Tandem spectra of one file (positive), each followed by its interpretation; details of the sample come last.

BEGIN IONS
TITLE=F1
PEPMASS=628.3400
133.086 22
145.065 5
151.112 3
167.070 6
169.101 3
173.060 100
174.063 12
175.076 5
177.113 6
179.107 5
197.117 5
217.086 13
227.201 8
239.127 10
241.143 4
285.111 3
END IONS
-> No confident match or formula. Retention 15.9 min.

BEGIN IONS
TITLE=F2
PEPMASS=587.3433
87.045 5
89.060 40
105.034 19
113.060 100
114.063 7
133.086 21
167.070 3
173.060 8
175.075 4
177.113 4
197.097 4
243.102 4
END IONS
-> Fragments with one fitting formula: 113.060 C6H9O2+, 89.060 C4H9O2+, 87.045 C4H7O2+. Commonly read as 89.060 (polyethylene glycol unit), though other structures fit. Retention 15.9 min.

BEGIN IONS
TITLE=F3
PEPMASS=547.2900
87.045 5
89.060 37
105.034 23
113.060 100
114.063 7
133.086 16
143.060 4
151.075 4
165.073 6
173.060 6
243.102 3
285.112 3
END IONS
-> Fragments with one fitting formula: 113.060 C6H9O2+, 89.060 C4H9O2+. Commonly read as 89.060 (polyethylene glycol unit), though other structures fit. Retention 15.9 min.

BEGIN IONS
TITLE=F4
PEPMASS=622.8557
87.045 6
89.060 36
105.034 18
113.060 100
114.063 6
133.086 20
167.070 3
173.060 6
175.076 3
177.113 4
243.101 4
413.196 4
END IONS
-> Fragments with one fitting formula: 113.060 C6H9O2+, 89.060 C4H9O2+, 87.045 C4H7O2+. Commonly read as 89.060 (polyethylene glycol unit), though other structures fit. Retention 15.9 min.

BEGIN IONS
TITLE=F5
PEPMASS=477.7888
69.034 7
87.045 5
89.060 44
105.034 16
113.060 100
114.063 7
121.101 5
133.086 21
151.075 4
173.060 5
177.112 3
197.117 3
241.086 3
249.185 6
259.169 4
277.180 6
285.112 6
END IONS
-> Fragments with one fitting formula: 113.060 C6H9O2+, 89.060 C4H9O2+, 69.034 C4H5O+. Commonly read as 89.060 (polyethylene glycol unit), though other structures fit. Retention 16.0 min.

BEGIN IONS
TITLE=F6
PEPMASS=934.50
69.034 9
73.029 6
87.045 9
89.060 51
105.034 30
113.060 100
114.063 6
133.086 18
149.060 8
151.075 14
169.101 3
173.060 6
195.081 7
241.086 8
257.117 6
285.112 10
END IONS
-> Fragments with one fitting formula: 113.060 C6H9O2+, 89.060 C4H9O2+, 87.045 C4H7O2+. Commonly read as 89.060 (polyethylene glycol unit), though other structures fit. Retention 16.0 min.

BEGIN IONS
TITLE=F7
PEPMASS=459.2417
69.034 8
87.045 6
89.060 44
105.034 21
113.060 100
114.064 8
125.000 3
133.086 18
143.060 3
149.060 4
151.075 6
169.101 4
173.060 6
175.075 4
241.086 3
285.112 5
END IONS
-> Fragments with one fitting formula: 113.060 C6H9O2+, 89.060 C4H9O2+, 69.034 C4H5O+. Commonly read as 89.060 (polyethylene glycol unit), though other structures fit. Retention 16.0 min.

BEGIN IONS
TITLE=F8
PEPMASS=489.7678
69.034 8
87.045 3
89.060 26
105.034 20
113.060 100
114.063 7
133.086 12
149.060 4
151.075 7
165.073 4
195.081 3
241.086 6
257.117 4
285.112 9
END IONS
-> Fragments with one fitting formula: 113.060 C6H9O2+, 89.060 C4H9O2+, 69.034 C4H5O+. Commonly read as 89.060 (polyethylene glycol unit), though other structures fit. Retention 16.0 min.

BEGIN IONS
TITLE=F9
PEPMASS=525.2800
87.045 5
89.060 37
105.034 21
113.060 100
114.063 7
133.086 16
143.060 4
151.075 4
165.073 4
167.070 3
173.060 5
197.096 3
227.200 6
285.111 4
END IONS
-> Fragments with one fitting formula: 113.060 C6H9O2+, 89.060 C4H9O2+. Commonly read as 89.060 (polyethylene glycol unit), though other structures fit. Retention 16.0 min.

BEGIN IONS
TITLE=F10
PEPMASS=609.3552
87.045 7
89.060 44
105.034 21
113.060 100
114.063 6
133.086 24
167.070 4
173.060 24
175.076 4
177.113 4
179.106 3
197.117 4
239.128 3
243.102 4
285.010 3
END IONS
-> Fragments with one fitting formula: 113.060 C6H9O2+, 89.060 C4H9O2+, 87.045 C4H7O2+. Commonly read as 89.060 (polyethylene glycol unit), though other structures fit. Retention 16.0 min.

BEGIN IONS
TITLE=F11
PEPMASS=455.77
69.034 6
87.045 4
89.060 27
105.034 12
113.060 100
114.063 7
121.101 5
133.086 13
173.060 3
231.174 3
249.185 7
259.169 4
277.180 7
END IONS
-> Fragments with one fitting formula: 113.060 C6H9O2+, 89.060 C4H9O2+, 69.034 C4H5O+. Commonly read as 89.060 (polyethylene glycol unit), though other structures fit. Retention 16.0 min.

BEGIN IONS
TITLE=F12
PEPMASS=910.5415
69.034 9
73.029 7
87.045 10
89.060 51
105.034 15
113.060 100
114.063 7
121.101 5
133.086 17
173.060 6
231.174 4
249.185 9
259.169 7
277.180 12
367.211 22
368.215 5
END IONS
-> Fragments with one fitting formula: 113.060 C6H9O2+, 89.060 C4H9O2+, 87.045 C4H7O2+. Commonly read as 89.060 (polyethylene glycol unit), though other structures fit. Retention 16.0 min.

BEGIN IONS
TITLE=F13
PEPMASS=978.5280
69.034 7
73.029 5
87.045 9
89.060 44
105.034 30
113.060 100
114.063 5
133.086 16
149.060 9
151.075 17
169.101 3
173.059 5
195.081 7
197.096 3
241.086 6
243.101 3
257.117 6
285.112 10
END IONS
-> Fragments with one fitting formula: 113.060 C6H9O2+, 89.060 C4H9O2+, 87.045 C4H7O2+. Commonly read as 89.060 (polyethylene glycol unit), though other structures fit. Retention 16.0 min.

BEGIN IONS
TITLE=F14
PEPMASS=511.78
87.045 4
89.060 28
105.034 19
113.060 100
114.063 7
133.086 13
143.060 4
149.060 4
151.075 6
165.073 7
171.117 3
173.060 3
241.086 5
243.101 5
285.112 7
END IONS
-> Fragments with one fitting formula: 113.060 C6H9O2+, 89.060 C4H9O2+. Commonly read as 89.060 (polyethylene glycol unit), though other structures fit. Retention 16.0 min.

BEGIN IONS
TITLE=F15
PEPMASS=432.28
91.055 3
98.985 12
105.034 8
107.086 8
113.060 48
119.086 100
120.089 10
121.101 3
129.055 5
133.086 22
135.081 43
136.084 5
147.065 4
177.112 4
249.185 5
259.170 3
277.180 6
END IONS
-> Fragments with one fitting formula: 119.086 C9H11+, 113.060 C6H9O2+, 107.086 C8H11+. Retention 16.1 min.

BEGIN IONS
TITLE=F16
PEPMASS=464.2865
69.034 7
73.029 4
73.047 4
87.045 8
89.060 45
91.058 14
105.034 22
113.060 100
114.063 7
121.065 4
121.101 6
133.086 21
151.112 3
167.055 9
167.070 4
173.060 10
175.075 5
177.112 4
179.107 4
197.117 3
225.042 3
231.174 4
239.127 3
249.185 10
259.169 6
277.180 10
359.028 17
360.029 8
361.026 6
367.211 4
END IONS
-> Fragments with one fitting formula: 113.060 C6H9O2+, 89.060 C4H9O2+, 87.045 C4H7O2+. Commonly read as 89.060 (polyethylene glycol unit), though other structures fit. Retention 16.1 min.

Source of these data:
Source: Theonella swinhoei
Mass spectrometer: Q Exactive
Preparation in this study: Sponge extracts analysed by LC-MS on a Q Exactive; extraction phases and collision energy settings varied between runs.
Title: Theonella swinhoei (white chemotype)
